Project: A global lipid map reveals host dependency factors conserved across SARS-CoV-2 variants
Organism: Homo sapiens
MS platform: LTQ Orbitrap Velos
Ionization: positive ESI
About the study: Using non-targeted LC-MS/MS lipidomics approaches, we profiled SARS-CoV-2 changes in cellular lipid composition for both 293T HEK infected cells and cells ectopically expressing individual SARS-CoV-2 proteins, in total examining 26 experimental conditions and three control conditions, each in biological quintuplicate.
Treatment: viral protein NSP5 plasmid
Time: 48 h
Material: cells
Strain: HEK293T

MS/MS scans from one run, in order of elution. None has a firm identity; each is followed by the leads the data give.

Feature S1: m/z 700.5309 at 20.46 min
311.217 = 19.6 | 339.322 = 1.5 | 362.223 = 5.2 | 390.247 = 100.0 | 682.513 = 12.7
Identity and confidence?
Ion formula probably C39H75NO7P+. This scan alone may not settle the call.

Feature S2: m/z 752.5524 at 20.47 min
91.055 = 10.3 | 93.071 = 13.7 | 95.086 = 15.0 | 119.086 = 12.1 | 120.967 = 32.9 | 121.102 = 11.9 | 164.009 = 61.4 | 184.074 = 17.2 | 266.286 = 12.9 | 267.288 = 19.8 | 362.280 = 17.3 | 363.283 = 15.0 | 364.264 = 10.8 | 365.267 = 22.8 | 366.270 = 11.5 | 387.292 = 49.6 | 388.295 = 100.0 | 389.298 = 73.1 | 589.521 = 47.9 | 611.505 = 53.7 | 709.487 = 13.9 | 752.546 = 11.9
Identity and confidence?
Low-mass fragments fit 121.102 C9H13+, 119.086 C9H11+, 95.086 C7H11+, 93.071 C7H9+, 91.055 C7H7+. No confident formula. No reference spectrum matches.

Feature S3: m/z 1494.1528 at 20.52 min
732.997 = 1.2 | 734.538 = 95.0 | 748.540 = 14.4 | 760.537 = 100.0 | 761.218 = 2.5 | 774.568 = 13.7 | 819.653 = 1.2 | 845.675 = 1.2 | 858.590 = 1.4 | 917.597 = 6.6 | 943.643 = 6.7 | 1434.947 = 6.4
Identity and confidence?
Ion formula probably C80H164N2NaO16P2+. This ion alone may not settle the call. Some main peaks are unassigned, so the spectrum may be mixed.

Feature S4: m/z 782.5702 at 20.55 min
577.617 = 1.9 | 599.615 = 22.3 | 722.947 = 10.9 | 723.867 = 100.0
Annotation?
Ion formula probably C42H82NNaO8P+. Some main peaks are unassigned, so the spectrum may be mixed.

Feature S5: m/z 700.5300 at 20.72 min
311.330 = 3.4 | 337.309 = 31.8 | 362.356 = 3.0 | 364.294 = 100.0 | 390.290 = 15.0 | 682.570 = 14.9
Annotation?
The ion is C39H75NO7P+. This scan alone may not settle the call.

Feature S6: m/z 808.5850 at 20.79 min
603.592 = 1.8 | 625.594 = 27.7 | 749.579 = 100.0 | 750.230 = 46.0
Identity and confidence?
The ion is C44H84NNaO8P+. Likely class: Glycerophospholipids. This scan alone may not settle the call. (p = 0.93).
Fragment ions: 749.579: C44H80NO6P+•

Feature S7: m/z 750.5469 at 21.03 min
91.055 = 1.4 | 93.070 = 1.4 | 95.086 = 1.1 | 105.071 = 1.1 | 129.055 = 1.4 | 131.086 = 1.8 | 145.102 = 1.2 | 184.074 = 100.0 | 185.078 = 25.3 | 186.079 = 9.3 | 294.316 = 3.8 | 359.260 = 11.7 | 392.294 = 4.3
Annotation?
Ion formula probably C43H77NO7P+. Likely class: Glycerophospholipids. (p = 0.82).
Fragment ions: 392.294: C20H43NO4P+; 359.260: C23H35O3+; 184.074: C5H15NO4P+

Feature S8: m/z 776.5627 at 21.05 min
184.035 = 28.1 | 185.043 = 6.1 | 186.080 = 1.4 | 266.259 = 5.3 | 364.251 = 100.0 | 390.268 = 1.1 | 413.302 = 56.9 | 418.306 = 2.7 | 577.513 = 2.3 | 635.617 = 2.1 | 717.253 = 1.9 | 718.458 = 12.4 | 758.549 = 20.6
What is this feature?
Ion formula probably C45H79NO7P+. This scan alone may not settle the call.

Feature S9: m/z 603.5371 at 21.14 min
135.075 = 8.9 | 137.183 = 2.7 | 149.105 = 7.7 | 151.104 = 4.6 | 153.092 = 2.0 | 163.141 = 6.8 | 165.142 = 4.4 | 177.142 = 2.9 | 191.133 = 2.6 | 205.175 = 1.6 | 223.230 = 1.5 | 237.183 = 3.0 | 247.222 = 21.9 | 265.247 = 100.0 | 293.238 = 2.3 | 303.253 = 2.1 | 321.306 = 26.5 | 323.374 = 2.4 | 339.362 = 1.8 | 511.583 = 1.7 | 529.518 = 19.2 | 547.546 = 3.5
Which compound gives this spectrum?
The ion is C39H71O4+. This scan alone may not settle the call. Some main peaks are unassigned, so the spectrum may be mixed.

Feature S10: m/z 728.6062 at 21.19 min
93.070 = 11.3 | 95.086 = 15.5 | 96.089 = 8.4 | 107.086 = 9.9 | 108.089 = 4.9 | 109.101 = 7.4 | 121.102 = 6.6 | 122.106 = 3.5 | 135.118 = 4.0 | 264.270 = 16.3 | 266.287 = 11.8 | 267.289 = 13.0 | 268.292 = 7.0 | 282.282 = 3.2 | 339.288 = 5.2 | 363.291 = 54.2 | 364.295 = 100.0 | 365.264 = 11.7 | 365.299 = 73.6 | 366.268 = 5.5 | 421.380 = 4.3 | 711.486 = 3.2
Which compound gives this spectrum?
Ion formula probably C42H82NO8+.

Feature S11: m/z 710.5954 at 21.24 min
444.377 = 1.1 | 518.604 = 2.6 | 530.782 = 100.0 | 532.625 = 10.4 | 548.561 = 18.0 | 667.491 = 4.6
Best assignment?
The ion is C42H80NO7+. This scan alone may not settle the call. Some main peaks are unassigned, so the spectrum may be mixed.

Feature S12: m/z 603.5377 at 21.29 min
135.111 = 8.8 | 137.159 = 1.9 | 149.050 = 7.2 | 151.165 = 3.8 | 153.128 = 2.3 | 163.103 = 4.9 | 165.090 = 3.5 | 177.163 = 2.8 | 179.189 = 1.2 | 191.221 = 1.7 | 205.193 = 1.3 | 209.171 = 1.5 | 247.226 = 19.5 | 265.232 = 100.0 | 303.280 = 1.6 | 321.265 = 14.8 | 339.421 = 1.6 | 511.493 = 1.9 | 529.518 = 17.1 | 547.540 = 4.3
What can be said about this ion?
The ion is C39H71O4+. This scan alone may not settle the call. Some main peaks are unassigned, so the spectrum may be mixed.

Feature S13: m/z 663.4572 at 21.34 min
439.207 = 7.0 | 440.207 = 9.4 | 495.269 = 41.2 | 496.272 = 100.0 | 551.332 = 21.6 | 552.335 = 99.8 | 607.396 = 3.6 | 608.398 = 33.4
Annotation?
[M+H]+ of C42H63O4P, probably Tris(2,4-di-tert-butylphenyl)phosphate, CC(C)(C)c1ccc(OP(=O)(Oc2ccc(C(C)(C)C)cc2C(C)(C)C)Oc2ccc(C(C)(C)C)cc2C(C)(C)C)c(C(C)(C)C)c1.

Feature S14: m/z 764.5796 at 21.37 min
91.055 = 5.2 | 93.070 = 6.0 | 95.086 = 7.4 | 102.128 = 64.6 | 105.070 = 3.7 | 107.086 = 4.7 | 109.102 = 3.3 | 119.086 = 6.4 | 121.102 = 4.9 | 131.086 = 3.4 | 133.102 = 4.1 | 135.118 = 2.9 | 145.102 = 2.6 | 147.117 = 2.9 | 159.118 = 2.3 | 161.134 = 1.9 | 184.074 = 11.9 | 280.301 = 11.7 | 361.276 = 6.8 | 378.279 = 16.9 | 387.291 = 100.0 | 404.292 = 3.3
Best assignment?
Low-mass fragments fit 119.086 C9H11+, 102.128 C6H16N+, 95.086 C7H11+, 93.070 C7H9+, 91.055 C7H7+. No confident formula. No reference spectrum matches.

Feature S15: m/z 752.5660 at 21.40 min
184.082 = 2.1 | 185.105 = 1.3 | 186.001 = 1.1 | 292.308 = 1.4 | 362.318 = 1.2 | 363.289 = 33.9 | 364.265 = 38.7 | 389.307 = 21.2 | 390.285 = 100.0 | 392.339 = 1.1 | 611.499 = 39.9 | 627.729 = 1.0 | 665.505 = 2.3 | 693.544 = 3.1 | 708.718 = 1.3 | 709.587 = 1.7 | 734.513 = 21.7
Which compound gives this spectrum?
Ion formula probably C43H79NO7P+. This scan alone may not settle the call.
